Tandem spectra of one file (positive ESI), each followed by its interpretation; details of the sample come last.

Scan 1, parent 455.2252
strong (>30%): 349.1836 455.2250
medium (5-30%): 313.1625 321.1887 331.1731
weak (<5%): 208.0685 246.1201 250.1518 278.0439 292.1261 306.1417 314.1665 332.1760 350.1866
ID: [M+Na]+ of C22H32N4O5; a weak lead is CC(C)CC1NC(=O)C(C)N(C)C(=O)CNC(=O)C(C(O)c2ccccc2)N(C)C1=O or something close to it. (p = 0.52). Elutes at 247 s.
Structure candidates for C22H32N4O5 [M+Na]+, most likely first: CC(C)CC1NC(=O)C(C)N(C)C(=O)CNC(=O)C(C(O)c2ccccc2)N(C)C1=O 0.52; something else 0.48
Peak assignments: m/z 306.1417 C13H21N3NaO4+; m/z 313.1625 C15H22N4NaO2+; m/z 321.1887 C14H26N4NaO3+; m/z 331.1731 C15H24N4NaO3+; m/z 349.1836 C15H26N4NaO4+; m/z 455.2250 precursor

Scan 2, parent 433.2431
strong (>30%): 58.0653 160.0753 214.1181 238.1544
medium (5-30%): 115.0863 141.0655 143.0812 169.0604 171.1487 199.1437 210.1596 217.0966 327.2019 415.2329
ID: [M+H]+ of C22H32N4O5; a weak lead is CC(C)CC1NC(=O)C(C)N(C)C(=O)CNC(=O)C(C(O)c2ccccc2)N(C)C1=O or something close to it. Class: Carboxylic acids and derivatives. (p = 0.66). Elutes at 247 s.
Structure candidates for C22H32N4O5 [M+H]+, most likely first: CC(C)CC1NC(=O)C(C)N(C)C(=O)CNC(=O)C(C(O)c2ccccc2)N(C)C1=O 0.66; something else 0.34
Peak assignments: m/z 58.0653 C3H8N+; m/z 115.0863 C5H11N2O+; m/z 141.0655 C6H9N2O2+; m/z 143.0812 C6H11N2O2+; m/z 160.0753 C10H10NO+; m/z 169.0604 C7H9N2O3+; m/z 171.1487 C9H19N2O+; m/z 199.1437 C10H19N2O2+; m/z 210.1596 C11H20N3O+; m/z 214.1181 C9H16N3O3+; m/z 217.0966 C12H13N2O2+; m/z 238.1544 C12H20N3O2+; m/z 327.2019 C15H27N4O4+; m/z 415.2329 C22H31N4O4+ (loss of H2O)

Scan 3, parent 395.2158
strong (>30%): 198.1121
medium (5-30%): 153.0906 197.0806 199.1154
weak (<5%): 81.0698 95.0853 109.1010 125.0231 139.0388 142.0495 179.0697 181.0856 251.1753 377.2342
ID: Ion formula probably C20H31N2O6+. (p = 0.68). Elutes at 248 s.
Peak assignments: m/z 153.0906 C9H13O2+; m/z 181.0856 C10H13O3+; m/z 197.0806 C10H13O4+; m/z 198.1121 C10H16NO3+

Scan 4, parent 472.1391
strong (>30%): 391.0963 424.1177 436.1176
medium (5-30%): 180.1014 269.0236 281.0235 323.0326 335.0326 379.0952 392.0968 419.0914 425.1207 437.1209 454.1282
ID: Neutral losses: H2O to 454.1282, 2 H2O to 436.1176. Elutes at 249 s.

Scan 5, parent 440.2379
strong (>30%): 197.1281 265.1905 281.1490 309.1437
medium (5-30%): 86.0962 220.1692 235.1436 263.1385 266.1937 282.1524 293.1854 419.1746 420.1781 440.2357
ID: Ranked ion formulas (unconfirmed): C21H34N3O7+, score 0.59. Top candidate: [M+H]+ of C21H33N3O7. Under C21H34N3O7+: assigned ions: 309.1437 C15H21N2O5+, 293.1854 C16H25N2O3+, 281.1490 C14H21N2O4+, 265.1905 C15H25N2O2+, 263.1385 C14H19N2O3+, 235.1436 C13H19N2O2+, 220.1692 C14H22NO+, 197.1281 C10H17N2O2+, 86.0962 C5H12N+. Elutes at 249 s.

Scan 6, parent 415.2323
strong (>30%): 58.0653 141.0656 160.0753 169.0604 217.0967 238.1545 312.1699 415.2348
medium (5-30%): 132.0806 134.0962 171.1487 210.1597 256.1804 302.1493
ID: [M+H]+ of C22H30N4O4; a weak lead is Tentoxin, CC(C)CC1NC(=O)C(C)N(C)C(=O)CNC(=O)C(=Cc2ccccc2)N(C)C1=O or something close to it. (p = 0.67). Elutes at 249 s.
Structure candidates for C22H30N4O4 [M+H]+, most likely first: Tentoxin, CC(C)CC1NC(=O)C(C)N(C)C(=O)CNC(=O)C(=Cc2ccccc2)N(C)C1=O 0.67; something else 0.33
Peak assignments: m/z 58.0653 C3H8N+; m/z 132.0806 C9H10N+; m/z 134.0962 C9H12N+; m/z 141.0656 C6H9N2O2+; m/z 160.0753 C10H10NO+; m/z 169.0604 C7H9N2O3+; m/z 171.1487 C9H19N2O+; m/z 210.1597 C11H20N3O+; m/z 217.0967 C12H13N2O2+; m/z 238.1545 C12H20N3O2+; m/z 256.1804 C16H22N3+; m/z 302.1493 C16H20N3O3+; m/z 312.1699 C18H22N3O2+; m/z 415.2348 precursor

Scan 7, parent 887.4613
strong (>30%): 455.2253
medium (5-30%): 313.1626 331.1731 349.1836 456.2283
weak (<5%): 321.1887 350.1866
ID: [2M+Na]+ of C22H32N4O5; a weak lead is CC(C)CC1NC(=O)C(C)N(C)C(=O)CNC(=O)C(C(O)c2ccccc2)N(C)C1=O or something close to it. Another ion of the same compound would help confirm this. (p = 0.58). Elutes at 249 s.

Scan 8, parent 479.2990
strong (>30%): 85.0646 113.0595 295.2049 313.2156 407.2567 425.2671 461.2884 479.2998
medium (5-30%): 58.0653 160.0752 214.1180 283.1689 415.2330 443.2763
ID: Ion C27H43O7+, likely [M+H]+ of C27H42O7; structure open. (p = 0.85). Elutes at 250 s.
Peak assignments: m/z 85.0646 C5H9O+; m/z 113.0595 C6H9O2+; m/z 313.2156 C21H29O2+; m/z 407.2567 C27H35O3+ (loss of H8O4); m/z 425.2671 C27H37O4+ (loss of 3 H2O); m/z 461.2884 C27H41O6+ (loss of H2O); m/z 479.2998 precursor

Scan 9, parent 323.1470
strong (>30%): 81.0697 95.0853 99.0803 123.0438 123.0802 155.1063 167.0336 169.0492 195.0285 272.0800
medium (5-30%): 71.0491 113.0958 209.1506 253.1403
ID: Low-mass fragments fit 169.0492 C8H9O4+, 155.1063 C9H15O2+, 123.0802 C8H11O+, 123.0438 C7H7O2+, 113.0958 C7H13O+, 99.0803 C6H11O+, 95.0853 C7H11+, 81.0697 C6H9+, 71.0491 C4H7O+. Elutes at 251 s.

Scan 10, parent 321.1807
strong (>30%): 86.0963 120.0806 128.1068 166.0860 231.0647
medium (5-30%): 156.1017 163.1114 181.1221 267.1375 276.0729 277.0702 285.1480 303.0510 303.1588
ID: Ion C17H25N2O4+, likely [M+H]+ of C17H24N2O4; structure open. A better scan would help confirm this. (p = 0.84). Elutes at 252 s.
Structure candidates for C17H24N2O4 [M+H]+, most likely first: CC(=O)NC(CC(C)C)C(=O)NC(Cc1ccccc1)C(=O)O 0.16; CCC(C)C(NC(C)=O)C(=O)NC(Cc1ccccc1)C(=O)O (in silico) 0.13; something else 0.71
Peak assignments: m/z 86.0963 C5H12N+; m/z 120.0806 C8H10N+; m/z 128.1068 C7H14NO+; m/z 156.1017 C8H14NO2+; m/z 163.1114 C11H15O+; m/z 166.0860 C9H12NO2+; m/z 181.1221 C11H17O2+

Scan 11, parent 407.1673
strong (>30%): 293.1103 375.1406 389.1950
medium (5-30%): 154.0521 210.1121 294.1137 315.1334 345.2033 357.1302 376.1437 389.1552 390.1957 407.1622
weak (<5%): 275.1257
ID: Ion formula probably C19H28NaO8+. A better scan would help confirm this. Elutes at 252 s.

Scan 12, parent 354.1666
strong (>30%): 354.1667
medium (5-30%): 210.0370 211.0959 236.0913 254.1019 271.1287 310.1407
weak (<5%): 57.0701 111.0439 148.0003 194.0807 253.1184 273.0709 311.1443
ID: Ion C19H25NNaO4+, likely [M+Na]+ of C19H25NO4; structure open. Elutes at 252 s.

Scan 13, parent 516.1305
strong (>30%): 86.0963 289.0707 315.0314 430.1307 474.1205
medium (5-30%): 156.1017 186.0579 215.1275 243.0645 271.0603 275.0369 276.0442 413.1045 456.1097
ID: Ranked ion formulas (unconfirmed): C25H26NO9S+, score 0.57. Under C25H26NO9S+: peaks explained: 474.1205 C23H24NO8S+, 456.1097 C23H22NO7S+, 430.1307 C22H24NO6S+, 413.1045 C22H21O6S+, 315.0314 C16H11O5S+, 289.0707 C15H13O6+, 275.0369 C14H11O4S+, 271.0603 C15H11O5+, 243.0645 C14H11O4+, 215.1275 C11H19O4+, 186.0579 C8H12NO2S+, 156.1017 C8H14NO2+, 86.0963 C5H12N+. Neutral losses: C2H2O to 474.1205, C2H4O2 to 456.1097, C3H2O3 to 430.1307. Elutes at 253 s.

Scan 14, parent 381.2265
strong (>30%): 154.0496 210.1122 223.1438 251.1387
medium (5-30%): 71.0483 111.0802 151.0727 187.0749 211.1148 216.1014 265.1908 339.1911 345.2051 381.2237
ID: Composition C21H33O6+; not identified further. A better scan would help confirm this. Much of the strong signal is not assigned to this ion. Elutes at 254 s.

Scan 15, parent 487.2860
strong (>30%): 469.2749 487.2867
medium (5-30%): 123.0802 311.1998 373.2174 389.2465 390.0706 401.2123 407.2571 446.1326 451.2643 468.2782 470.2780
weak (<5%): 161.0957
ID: Ranked ion formulas (unconfirmed): C29H43O4S+, score 0.26. Neutral losses: H2O to 469.2749. Low-mass fragments fit 123.0802 C8H11O+. Elutes at 254 s.

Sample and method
Sample origin: Alternaria
Instrument: Q Exactive
Method: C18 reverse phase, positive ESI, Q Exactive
Extract: ethyl acetate
Material: fungal culture extract
Time: 3 weeks
Dataset: Chemical and Genetic Fungal Diversity
Accession: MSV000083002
